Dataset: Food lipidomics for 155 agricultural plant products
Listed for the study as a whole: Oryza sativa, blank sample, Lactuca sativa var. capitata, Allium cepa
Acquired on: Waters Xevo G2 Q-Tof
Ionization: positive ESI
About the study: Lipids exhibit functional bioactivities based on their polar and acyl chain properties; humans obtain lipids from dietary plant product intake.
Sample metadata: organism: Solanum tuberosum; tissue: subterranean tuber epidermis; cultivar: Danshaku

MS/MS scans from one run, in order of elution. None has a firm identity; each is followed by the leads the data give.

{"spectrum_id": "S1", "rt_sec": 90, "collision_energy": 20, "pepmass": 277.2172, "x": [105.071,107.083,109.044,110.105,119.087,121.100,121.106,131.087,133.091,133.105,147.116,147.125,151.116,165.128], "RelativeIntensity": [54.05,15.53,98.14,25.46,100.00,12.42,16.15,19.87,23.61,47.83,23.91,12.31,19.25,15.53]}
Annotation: Tentative composition C18H29O2+. Much of the strong signal is not assigned to this ion.

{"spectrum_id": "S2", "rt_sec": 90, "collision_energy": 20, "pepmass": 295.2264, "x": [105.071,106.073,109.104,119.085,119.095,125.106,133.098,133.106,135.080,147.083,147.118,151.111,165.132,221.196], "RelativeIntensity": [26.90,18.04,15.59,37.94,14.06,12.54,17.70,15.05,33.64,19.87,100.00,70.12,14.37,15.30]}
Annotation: Tentative composition C18H31O3+. Estimated probability 0.87.
Peak formulas, by exact mass: 151.111: C10H15O+; 147.118: C11H15+; 135.080: C9H11O+; 119.085: C9H11+; 105.071: C8H9+

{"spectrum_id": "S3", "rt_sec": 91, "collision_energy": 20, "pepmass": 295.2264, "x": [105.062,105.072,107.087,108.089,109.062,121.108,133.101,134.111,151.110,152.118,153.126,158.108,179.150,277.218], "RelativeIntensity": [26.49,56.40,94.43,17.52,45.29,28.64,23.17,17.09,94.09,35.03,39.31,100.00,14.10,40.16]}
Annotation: Tentative composition C18H31O3+. Estimated probability 0.78.
Ranked candidates for C18H30O3 [M+H]+: OPC-8, CCC=CCC1C(=O)CCC1CCCCCCCC(=O)O: 14%; not listed: 86%
Peak formulas, by exact mass: 277.218: C18H29O2+ (loss of H2O); 153.126: C10H17O+; 151.110: C10H15O+; 133.101: C10H13+; 107.087: C8H11+

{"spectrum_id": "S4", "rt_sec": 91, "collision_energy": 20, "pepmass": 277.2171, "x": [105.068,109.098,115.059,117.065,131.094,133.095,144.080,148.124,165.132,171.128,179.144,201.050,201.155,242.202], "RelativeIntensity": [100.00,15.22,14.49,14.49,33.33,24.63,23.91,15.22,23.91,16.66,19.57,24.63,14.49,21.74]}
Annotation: Tentative composition C18H29O2+. This ion alone may not settle the call. Much of the strong signal is not assigned to this ion.

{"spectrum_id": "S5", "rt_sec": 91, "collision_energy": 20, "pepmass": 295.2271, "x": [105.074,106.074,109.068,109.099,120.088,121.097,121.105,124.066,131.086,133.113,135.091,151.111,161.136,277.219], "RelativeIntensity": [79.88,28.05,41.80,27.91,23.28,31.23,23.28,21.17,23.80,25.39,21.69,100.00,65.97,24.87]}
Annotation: Tentative composition C18H31O3+. Much of the strong signal is not assigned to this ion.

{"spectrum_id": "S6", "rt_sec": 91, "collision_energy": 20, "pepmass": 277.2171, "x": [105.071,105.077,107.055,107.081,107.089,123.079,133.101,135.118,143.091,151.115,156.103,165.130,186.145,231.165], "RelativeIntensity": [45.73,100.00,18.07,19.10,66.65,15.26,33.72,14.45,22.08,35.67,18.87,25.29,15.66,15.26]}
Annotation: Tentative composition C18H29O2+. This ion alone may not settle the call. Much of the strong signal is not assigned to this ion.

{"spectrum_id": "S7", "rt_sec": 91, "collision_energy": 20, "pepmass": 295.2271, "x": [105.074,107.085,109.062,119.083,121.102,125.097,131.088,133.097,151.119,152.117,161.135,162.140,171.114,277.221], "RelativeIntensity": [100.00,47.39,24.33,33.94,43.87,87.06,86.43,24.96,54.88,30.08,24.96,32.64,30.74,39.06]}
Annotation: Tentative composition C18H31O3+. Much of the strong signal is not assigned to this ion.

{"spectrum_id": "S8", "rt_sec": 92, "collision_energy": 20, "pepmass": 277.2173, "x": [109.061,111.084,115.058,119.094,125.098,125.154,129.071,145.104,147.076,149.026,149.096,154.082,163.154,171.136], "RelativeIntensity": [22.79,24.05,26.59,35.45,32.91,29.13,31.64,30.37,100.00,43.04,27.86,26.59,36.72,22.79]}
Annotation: Tentative composition C18H29O2+. This ion alone may not settle the call. Much of the strong signal is not assigned to this ion.
